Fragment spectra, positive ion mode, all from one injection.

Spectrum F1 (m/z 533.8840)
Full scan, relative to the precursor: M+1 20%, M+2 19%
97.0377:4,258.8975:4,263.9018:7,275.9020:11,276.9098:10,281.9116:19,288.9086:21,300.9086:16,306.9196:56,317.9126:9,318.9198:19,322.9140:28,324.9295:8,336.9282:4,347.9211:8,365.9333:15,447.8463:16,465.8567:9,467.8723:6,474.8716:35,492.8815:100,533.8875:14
Reads as inorganic or metal-containing ion. Eluted at 1168 s. Energy setting: 30.

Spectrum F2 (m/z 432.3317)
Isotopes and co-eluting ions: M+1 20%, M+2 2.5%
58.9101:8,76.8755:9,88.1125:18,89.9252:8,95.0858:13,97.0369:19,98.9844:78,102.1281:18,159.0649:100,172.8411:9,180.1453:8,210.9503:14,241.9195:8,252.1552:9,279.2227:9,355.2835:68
Tentative composition C23H46NO6+. Eluted at 1196 s. Energy setting: 30.

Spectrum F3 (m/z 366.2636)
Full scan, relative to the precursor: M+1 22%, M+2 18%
80.9486:6,88.1126:100 C5H14N+,97.0373:6
Tentative composition C21H36NO4+. Eluted at 1202 s. Energy setting: 30.

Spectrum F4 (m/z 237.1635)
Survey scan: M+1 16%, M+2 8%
72.8925:6,91.0547:8 C7H7+,107.0858:8 C8H11+,131.0854:100 C10H11+,134.9582:7,152.9689:16,174.9899:5,193.0003:11,207.1165:5 C16H15+ (loss of C2H6),222.1398:6,237.1635:39 C18H21+ (precursor)
Tentative composition C18H21+. Eluted at 1205 s. Energy setting: 30.
Candidates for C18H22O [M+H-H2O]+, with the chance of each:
  1,1-bis(3,5-dimethylphenyl)ethanol, Cc1cc(C)cc(C(C)(O)c2cc(C)cc(C)c2)c1: 0.21
  1,1-bis(2,5-dimethylphenyl)ethanol, Cc1ccc(C)c(C(C)(O)c2cc(C)ccc2C)c1: 0.04
  1,1-bis(2,6-dimethylphenyl)ethanol, Cc1cccc(C)c1C(C)(O)c1c(C)cccc1C: 0.04
  none of these: 0.71

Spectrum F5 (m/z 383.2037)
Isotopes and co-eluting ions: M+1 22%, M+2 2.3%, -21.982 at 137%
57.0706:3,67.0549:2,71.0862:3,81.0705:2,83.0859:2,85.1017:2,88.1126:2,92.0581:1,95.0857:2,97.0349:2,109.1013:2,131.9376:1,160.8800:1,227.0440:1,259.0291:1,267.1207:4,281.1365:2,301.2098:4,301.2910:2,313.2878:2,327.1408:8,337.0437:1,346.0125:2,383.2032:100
Composition C18H32NaO7+; not identified further. Eluted at 1206 s. Energy setting: 30.

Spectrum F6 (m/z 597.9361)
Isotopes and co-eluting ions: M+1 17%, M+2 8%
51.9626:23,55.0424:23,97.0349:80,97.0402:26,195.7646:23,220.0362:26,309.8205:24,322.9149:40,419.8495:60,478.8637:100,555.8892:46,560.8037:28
Reads as inorganic or metal-containing ion. Eluted at 1208 s. Energy setting: 30.

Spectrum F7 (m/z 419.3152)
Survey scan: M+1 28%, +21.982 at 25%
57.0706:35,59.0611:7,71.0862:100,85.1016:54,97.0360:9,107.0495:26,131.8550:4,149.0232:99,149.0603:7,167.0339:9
Small ions: 107.0495 C7H7O+, 85.1016 C6H13+, 71.0862 C5H11+. No confident formula. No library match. Eluted at 1210 s. Energy setting: 30.

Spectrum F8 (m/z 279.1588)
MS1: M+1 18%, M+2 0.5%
57.0707:25 C4H9+,149.0231:100 C8H5O3+
C16H23O4+; most likely C16H22O4 as [M+H]+. No structure assigned. Eluted at 1213 s. Energy setting: 30.
Candidates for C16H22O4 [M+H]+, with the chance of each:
  Dibutyl phthalate, CCCCOC(=O)c1ccccc1C(=O)OCCCC: 0.30
  Diisobutyl phthalate, CC(C)COC(=O)c1ccccc1C(=O)OCC(C)C: 0.11
  none of these: 0.59

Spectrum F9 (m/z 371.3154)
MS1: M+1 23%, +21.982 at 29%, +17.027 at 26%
57.0707:28 C4H9+,67.0551:8 C5H7+,68.9103:5,71.0864:20 C5H11+,97.0328:8,97.0397:15,101.0600:52 C5H9O2+,105.0341:13 C7H5O+,106.0376:5,109.1016:29 C8H13+,110.1053:19,111.0443:62 C6H7O2+,123.0446:11 C7H7O2+,129.0546:100 C6H9O3+,147.0650:75 C6H11O4+
[M+H]+ of C22H42O4; best candidate, uncertain: Di(2-ethylhexyl) adipate, CCCCC(CC)COC(=O)CCCCC(=O)OCC(CC)CCCC. Class: Fatty Acyls. Eluted at 1241 s. Energy setting: 30.
Candidates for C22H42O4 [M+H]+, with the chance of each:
  Di(2-ethylhexyl) adipate, CCCCC(CC)COC(=O)CCCCC(=O)OCC(CC)CCCC: 0.69
  none of these: 0.31

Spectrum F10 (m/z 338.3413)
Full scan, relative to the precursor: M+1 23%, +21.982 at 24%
55.0550:11 C4H7+,57.0707:27 C4H9+,67.0548:6 C5H7+,69.0705:27 C5H9+,71.0862:17 C5H11+,71.9163:9,81.0704:18 C6H9+,83.0860:32 C6H11+,85.1017:9 C6H13+,93.0704:8 C7H9+,95.0859:19 C7H11+,97.0653:9 C6H9O+,97.1016:30 C7H13+,100.0761:10 C5H10NO+,104.9926:11,109.1014:12 C8H13+,111.0806:7 C7H11O+,111.1170:18 C8H15+,114.0915:14 C6H12NO+,121.1013:11 C9H13+,123.1166:9 C9H15+,125.0960:6 C8H13O+,128.1068:8 C7H14NO+,135.1167:18 C10H15+,149.1324:12 C11H17+,303.3034:22,321.3148:28,338.3409:100 C22H44NO+ (precursor)
C22H44NO+; most likely C22H43NO as [M+H]+. No structure assigned. Eluted at 1248 s. Energy setting: 30.

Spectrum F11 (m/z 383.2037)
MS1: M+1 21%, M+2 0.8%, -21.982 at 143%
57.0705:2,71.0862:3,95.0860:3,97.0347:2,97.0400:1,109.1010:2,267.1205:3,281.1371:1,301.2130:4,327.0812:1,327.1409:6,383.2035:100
Composition C18H32NaO7+; not identified further. Eluted at 1250 s. Energy setting: 30.

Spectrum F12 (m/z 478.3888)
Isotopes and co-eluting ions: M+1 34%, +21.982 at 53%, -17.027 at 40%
88.1126:100 C5H14N+,97.0356:17,102.1281:7 C6H16N+,241.1598:5 C17H21O+,266.1776:4,370.7302:4
Tentative composition C29H52NO4+. Eluted at 1253 s. Energy setting: 30.

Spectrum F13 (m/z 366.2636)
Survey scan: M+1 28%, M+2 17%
80.9482:4,88.1125:100 C5H14N+,97.0360:8
Tentative composition C21H36NO4+. Eluted at 1254 s. Energy setting: 30.

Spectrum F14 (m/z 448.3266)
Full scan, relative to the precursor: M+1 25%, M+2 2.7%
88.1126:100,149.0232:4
Small ions: 88.1126 C5H14N+. Formula candidates: C23H46NO7+ (score 0.88, explains 58%). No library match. Eluted at 1254 s. Energy setting: 30.

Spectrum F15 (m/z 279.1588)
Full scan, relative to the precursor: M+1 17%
57.0707:25 C4H9+,149.0231:100 C8H5O3+
C16H23O4+; most likely C16H22O4 as [M+H]+. No structure assigned. Eluted at 1257 s. Energy setting: 30.
Candidates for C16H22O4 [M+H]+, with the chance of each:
  Dibutyl phthalate, CCCCOC(=O)c1ccccc1C(=O)OCCCC: 0.30
  Diisobutyl phthalate, CC(C)COC(=O)c1ccccc1C(=O)OCC(C)C: 0.11
  none of these: 0.59

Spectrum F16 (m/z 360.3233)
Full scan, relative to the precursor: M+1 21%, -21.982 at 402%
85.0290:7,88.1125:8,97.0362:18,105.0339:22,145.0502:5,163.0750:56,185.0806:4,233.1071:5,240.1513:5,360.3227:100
Composition C22H43NNaO+; not identified further. Another ion of the same compound would help confirm this. Eluted at 1258 s. Energy setting: 30.

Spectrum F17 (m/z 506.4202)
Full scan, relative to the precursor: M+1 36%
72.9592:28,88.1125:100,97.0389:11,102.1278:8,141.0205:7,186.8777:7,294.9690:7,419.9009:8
Formula candidates: C31H56NO4+ (score 0.75, explains 40%). Under C31H56NO4+: assigned ions: 102.1278 C6H16N+, 88.1125 C5H14N+. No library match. Eluted at 1259 s. Energy setting: 30.

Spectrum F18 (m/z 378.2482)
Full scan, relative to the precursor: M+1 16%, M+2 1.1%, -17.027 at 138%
88.1125:9,97.0346:7,97.0409:5,102.1281:8,129.0183:93 C5H5O4+,139.0022:4,157.0131:5 C6H5O5+,185.0806:100 C9H13O4+,259.1537:28 C13H23O5+
Likely Tributyl citrate, CCCCOC(=O)CC(O)(CC(=O)OCCCC)C(=O)OCCCC or a close isomer (C18H32O7, [M+NH4]+). Eluted at 1259 s. Energy setting: 30.
Candidates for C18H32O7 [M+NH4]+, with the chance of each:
  Tributyl citrate, CCCCOC(=O)CC(O)(CC(=O)OCCCC)C(=O)OCCCC: 0.35
  tris(2-methylpropyl) 2-hydroxypropane-1,2,3-tricarboxylate, CC(C)COC(=O)CC(O)(CC(=O)OCC(C)C)C(=O)OCC(C)C: 0.05
  dibutyl 2-(1-butylperoxyethenyl)-2-hydroxybutanedioate, C=C(OOCCCC)C(O)(CC(=O)OCCCC)C(=O)OCCCC: 0.03
  none of these: 0.57

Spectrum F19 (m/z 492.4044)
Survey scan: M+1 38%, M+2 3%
60.0815:7,61.0288:7 C2H5O2+,88.1128:16,97.0357:12,102.1281:100,144.8994:7,325.7944:7,454.0736:9
Tentative composition C30H54NO4+. A better scan would help confirm this. Eluted at 1260 s. Energy setting: 30.

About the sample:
Organism or sample type: Mus musculus
Instrument: Thermo Q Exactive Plus Orbitrap
This injection: material: Neuro2A cells; time: 48 hours after transfection; strain: N2A Piezo1 knockout cell line; method: positive ionization, reversed phase lipidomics; chromatography: Reversed phase; Agilent InfinityLab Poroshell 120 EC-C18 (100 x 3mm,2.7um)
Title: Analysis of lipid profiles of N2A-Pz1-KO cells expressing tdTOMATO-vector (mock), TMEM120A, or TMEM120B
